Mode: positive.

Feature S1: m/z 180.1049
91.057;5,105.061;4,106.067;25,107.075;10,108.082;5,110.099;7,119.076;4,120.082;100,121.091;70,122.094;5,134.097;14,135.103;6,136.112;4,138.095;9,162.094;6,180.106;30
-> Best ion formula, uncertain: C10H14NO2+. This scan alone may not settle the call. Observed at 225 s.
Peak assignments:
106.067: C7H8N+ (loss of C3H6O2)
108.082: C7H10N+ (loss of C3H4O2)
120.082: C8H10N+ (loss of C2H4O2)
134.097: C9H12N+ (loss of CH2O2)
136.112: C9H14N+ (loss of CO2)

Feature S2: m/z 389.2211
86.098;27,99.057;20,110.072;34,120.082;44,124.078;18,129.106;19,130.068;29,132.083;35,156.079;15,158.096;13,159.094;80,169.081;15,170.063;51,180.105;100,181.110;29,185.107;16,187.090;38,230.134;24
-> [M+H]+ of C20H28N4O4; a weak lead is CC(C)CC(NC(=O)C(C)NC(=O)C(N)Cc1c[nH]c2ccccc12)C(=O)O or something close to it. This scan alone may not settle the call. Observed at 220 s.
Chance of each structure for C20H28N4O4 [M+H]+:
CC(C)CC(NC(=O)C(C)NC(=O)C(N)Cc1c[nH]c2ccccc12)C(=O)O: 12%
CCC(C)C(NC(=O)C(C)NC(=O)C(N)Cc1c[nH]c2ccccc12)C(=O)O: 6%
other: 82%
Peak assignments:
86.098: C5H12N+
99.057: C4H7N2O+
110.072: C5H8N3+
120.082: C8H10N+
124.078: C7H10NO+
132.083: C9H10N+
158.096: C11H12N+
159.094: C10H11N2+
170.063: C11H8NO+
180.105: C10H14NO2+
185.107: C12H13N2+

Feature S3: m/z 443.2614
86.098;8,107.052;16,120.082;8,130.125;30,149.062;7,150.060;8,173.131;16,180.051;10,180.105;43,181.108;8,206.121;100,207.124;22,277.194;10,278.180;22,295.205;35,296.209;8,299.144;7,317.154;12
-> Best ion formula, uncertain: C25H35N2O5+. This scan alone may not settle the call. Observed at 229 s.
Chance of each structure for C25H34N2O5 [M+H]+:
O=C(CCc1ccc(O)cc1)NCCCN(CCCCO)C(=O)CCc1ccc(O)cc1 (in silico): 10%
other: 90%
Peak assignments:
86.098: C5H12N+
120.082: C8H10N+
130.125: C7H16NO+
149.062: C9H9O2+
206.121: C12H16NO2+
299.144: C22H19O+

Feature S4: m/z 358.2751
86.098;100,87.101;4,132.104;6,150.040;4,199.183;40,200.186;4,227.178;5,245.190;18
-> Likely formula C18H35N3O4 ([M+H]+, ion C18H36N3O4+). Observed at 217 s.
Chance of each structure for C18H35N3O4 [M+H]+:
Leu-leu-leu, CC(C)CC(N)C(=O)NC(CC(C)C)C(=O)NC(CC(C)C)C(=O)O: 15%
Ile-Ile-Ile, CCC(C)C(N)C(=O)NC(C(=O)NC(C(=O)O)C(C)CC)C(C)CC: 4%
other: 81%
Peak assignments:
86.098: C5H12N+
132.104: C6H14NO2+
199.183: C11H23N2O+

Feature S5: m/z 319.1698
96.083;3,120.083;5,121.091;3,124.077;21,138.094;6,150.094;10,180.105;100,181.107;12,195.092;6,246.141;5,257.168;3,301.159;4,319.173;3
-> Best ion formula, uncertain: C17H23N2O4+. Observed at 215 s.
Peak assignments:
120.083: C8H10N+
124.077: C7H10NO+
138.094: C8H12NO+
150.094: C9H12NO+
180.105: C10H14NO2+
301.159: C17H21N2O3+ (loss of H2O)

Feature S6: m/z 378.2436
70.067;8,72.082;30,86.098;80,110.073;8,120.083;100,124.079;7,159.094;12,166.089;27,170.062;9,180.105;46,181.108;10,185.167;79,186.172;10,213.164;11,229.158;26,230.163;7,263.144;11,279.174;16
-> [M+H]+ of C20H31N3O4; a weak lead is Val-Ile-Phe, CCC(C)C(NC(=O)C(N)C(C)C)C(=O)NC(Cc1ccccc1)C(=O)O or something close to it. Class: Polypeptides. Observed at 218 s.
Chance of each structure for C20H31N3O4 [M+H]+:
Val-Leu-Phe, CC(C)CC(NC(=O)C(N)C(C)C)C(=O)NC(Cc1ccccc1)C(=O)O: 19%
Val-Ile-Phe, CCC(C)C(NC(=O)C(N)C(C)C)C(=O)NC(Cc1ccccc1)C(=O)O: 8%
other: 73%
Peak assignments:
70.067: C4H8N+
72.082: C4H10N+
86.098: C5H12N+
120.083: C8H10N+
159.094: C10H11N2+
166.089: C9H12NO2+
170.062: C11H8NO+
185.167: C10H21N2O+
213.164: C16H21+
263.144: C19H19O+
279.174: C15H23N2O3+ (loss of C5H9NO)

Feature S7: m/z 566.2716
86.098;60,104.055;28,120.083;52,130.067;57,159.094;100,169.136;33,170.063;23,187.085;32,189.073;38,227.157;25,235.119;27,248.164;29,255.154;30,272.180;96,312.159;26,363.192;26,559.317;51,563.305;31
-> Losses from the precursor: C8H13NO5 to 363.192. Fragments with one fitting formula: 169.136 C9H17N2O+, 86.098 C5H12N+. Often a marker: 86.098 (leucine or isoleucine immonium); isomers are possible. Observed at 221 s.

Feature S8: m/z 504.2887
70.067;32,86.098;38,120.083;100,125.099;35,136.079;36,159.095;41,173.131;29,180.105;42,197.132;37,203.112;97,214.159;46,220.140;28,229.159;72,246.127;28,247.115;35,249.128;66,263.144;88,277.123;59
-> Likely formula C25H37N5O6 ([M+H]+, ion C25H38N5O6+). This scan alone may not settle the call. Observed at 223 s.
Peak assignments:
70.067: C4H8N+
86.098: C5H12N+
120.083: C8H10N+
173.131: C13H17+
214.159: C15H20N+
220.140: C7H18N5O3+
229.159: C16H21O+
247.115: C18H15O+
249.128: C18H17O+
263.144: C19H19O+
277.123: C19H17O2+

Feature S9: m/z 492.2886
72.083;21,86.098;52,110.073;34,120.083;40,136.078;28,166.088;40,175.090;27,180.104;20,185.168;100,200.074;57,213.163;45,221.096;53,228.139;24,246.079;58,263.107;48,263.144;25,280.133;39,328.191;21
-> Fragments with one fitting formula: 86.098 C5H12N+, 72.083 C4H10N+. Often a marker: 86.098 (leucine or isoleucine immonium); isomers are possible. Observed at 215 s.

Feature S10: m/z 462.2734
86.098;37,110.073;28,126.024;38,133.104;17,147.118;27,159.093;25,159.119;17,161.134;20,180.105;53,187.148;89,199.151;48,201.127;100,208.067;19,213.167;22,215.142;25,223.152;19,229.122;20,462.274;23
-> Fragments with one fitting formula: 86.098 C5H12N+. Often a marker: 86.098 (leucine or isoleucine immonium); isomers are possible. Observed at 228 s.

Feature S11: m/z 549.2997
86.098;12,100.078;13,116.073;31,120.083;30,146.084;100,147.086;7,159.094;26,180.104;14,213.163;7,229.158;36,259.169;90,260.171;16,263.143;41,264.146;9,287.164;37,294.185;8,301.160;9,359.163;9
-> Best ion formula, uncertain: C27H41N4O8+. Observed at 221 s.
Peak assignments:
86.098: C5H12N+
100.078: C5H10NO+
116.073: C5H10NO2+
120.083: C8H10N+
146.084: C6H12NO3+
159.094: C10H11N2+
180.104: C10H14NO2+

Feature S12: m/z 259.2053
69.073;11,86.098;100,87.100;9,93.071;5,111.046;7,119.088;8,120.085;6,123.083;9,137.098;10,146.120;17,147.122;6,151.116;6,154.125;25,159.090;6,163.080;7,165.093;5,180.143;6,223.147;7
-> Likely formula C13H26N2O3 ([M+H]+, ion C13H27N2O3+). This scan alone may not settle the call. Observed at 213 s.
Peak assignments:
86.098: C5H12N+
93.071: C7H9+
111.046: C6H7O2+
119.088: C9H11+
123.083: C8H11O+
137.098: C9H13O+
146.120: C7H16NO2+
154.125: C9H16NO+

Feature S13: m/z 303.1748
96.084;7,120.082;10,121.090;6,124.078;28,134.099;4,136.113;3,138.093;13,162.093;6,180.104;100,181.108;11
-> Best ion formula, uncertain: C17H23N2O3+. Observed at 218 s.
Peak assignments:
120.082: C8H10N+
124.078: C7H10NO+
138.093: C8H12NO+
162.093: C10H12NO+
180.104: C10H14NO2+

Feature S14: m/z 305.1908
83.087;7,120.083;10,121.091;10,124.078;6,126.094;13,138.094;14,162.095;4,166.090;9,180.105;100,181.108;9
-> Best ion formula, uncertain: C17H25N2O3+. This scan alone may not settle the call. Much of the strong signal is not assigned to this ion. Observed at 224 s.

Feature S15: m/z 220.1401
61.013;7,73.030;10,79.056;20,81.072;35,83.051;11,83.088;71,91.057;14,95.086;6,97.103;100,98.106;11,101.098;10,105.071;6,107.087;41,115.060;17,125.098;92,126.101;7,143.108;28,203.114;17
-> Losses from the precursor: NH3 to 203.114. Fragments with one fitting formula: 97.103 C7H13+, 83.088 C6H11+, 73.030 C3H5O2+. Formula candidates: C10H22NO2S+ 0.27. Observed at 222 s.

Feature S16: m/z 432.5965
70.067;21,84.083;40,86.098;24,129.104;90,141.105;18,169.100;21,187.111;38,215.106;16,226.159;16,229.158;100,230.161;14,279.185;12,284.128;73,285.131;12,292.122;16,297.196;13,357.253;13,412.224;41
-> Fragments with one fitting formula: 141.105 C7H13N2O+, 86.098 C5H12N+, 84.083 C5H10N+, 70.067 C4H8N+. Often a marker: 86.098 (leucine or isoleucine immonium), 84.083 (lysine or pipecolate immonium), 70.067 (proline immonium); isomers are possible. Observed at 214 s.

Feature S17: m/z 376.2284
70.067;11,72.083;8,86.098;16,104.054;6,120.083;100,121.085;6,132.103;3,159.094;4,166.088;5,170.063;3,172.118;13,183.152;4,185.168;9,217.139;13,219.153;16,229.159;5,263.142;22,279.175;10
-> Likely formula C20H29N3O4 ([M+H]+, ion C20H30N3O4+). Observed at 217 s.
Peak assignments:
70.067: C4H8N+
72.083: C4H10N+
86.098: C5H12N+
120.083: C8H10N+
166.088: C9H12NO2+
183.152: C10H19N2O+
185.168: C10H21N2O+
219.153: C13H19N2O+
229.159: C16H21O+

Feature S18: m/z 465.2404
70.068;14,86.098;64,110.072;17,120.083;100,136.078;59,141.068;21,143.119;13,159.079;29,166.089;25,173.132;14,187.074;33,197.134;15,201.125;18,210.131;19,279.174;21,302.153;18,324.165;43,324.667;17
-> Likely formula C22H32N4O7 ([M+H]+, ion C22H33N4O7+). This scan alone may not settle the call. Observed at 212 s.
Peak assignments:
86.098: C5H12N+
110.072: C5H8N3+
120.083: C8H10N+
141.068: C6H9N2O2+
143.119: C7H15N2O+
166.089: C9H12NO2+
173.132: C13H17+
197.134: C15H17+
201.125: C9H17N2O3+
210.131: C15H16N+

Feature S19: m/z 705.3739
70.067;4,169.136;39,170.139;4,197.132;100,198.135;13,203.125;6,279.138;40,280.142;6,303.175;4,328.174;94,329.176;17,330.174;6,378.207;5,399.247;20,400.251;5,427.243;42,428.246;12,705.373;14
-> Likely formula C34H52N6O8S ([M+H]+, ion C34H53N6O8S+). Class: Polypeptides. Observed at 219 s.
Chance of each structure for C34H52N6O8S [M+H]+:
CSCCC(NC(=O)C(NC(=O)C1CCCN1)C(C)C)C(=O)NC(C(=O)N1CCCC1C(=O)NC(Cc1ccc(O)cc1)C(=O)O)C(C)C (in silico): 11%
other: 89%
Peak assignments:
70.067: C4H8N+
169.136: C9H17N2O+
705.373: precursor

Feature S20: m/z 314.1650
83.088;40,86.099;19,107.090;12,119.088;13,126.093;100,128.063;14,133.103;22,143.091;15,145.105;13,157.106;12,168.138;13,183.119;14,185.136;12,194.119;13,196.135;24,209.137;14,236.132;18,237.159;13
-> Fragments with one fitting formula: 83.088 C6H11+. Observed at 228 s.

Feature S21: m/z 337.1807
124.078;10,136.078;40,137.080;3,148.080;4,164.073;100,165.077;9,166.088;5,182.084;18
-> Best ion formula, uncertain: C17H25N2O5+. Observed at 220 s.
Peak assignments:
124.078: C7H10NO+
136.078: C8H10NO+
164.073: C9H10NO2+
166.088: C9H12NO2+
182.084: C9H12NO3+

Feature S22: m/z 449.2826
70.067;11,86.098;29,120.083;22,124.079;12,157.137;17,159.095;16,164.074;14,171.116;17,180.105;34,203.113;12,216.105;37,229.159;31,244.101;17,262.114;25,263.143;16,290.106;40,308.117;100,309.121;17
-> Fragments with one fitting formula: 86.098 C5H12N+, 70.067 C4H8N+. Often a marker: 86.098 (leucine or isoleucine immonium); isomers are possible. Observed at 223 s.

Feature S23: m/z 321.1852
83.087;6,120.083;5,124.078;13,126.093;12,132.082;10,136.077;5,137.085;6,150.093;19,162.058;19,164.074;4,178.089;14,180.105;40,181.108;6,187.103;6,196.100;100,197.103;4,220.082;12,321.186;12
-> Best ion formula, uncertain: C17H25N2O4+. This scan alone may not settle the call. Observed at 218 s.
Peak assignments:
83.087: C6H11+
120.083: C8H10N+
124.078: C7H10NO+
126.093: C7H12NO+
132.082: C9H10N+
136.077: C8H10NO+
150.093: C9H12NO+
178.089: C10H12NO2+
180.105: C10H14NO2+
196.100: C10H14NO3+
321.186: precursor

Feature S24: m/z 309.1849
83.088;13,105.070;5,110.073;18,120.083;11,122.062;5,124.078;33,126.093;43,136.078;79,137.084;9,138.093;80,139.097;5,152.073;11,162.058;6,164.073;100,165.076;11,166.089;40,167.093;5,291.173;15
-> Best ion formula, uncertain: C16H25N2O4+. This spectrum alone may not be enough to confirm it. Observed at 216 s.
Peak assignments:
83.088: C6H11+
105.070: C8H9+
122.062: C7H8NO+
124.078: C7H10NO+
126.093: C7H12NO+
136.078: C8H10NO+
138.093: C8H12NO+
152.073: C8H10NO2+
291.173: C16H23N2O3+ (loss of H2O)

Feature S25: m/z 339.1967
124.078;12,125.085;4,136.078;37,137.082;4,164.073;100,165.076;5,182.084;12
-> Best ion formula, uncertain: C20H28NaO3+. Another ion of the same compound would help confirm this. Much of the strong signal is not assigned to this ion. Observed at 229 s.

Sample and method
Organism or sample type: Mus musculus
Acquired on: maXis
Preparation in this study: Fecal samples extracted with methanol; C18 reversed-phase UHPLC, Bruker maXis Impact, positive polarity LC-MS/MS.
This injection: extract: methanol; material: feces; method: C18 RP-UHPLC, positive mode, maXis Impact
Dataset: SEED Mouse Fecal
Repository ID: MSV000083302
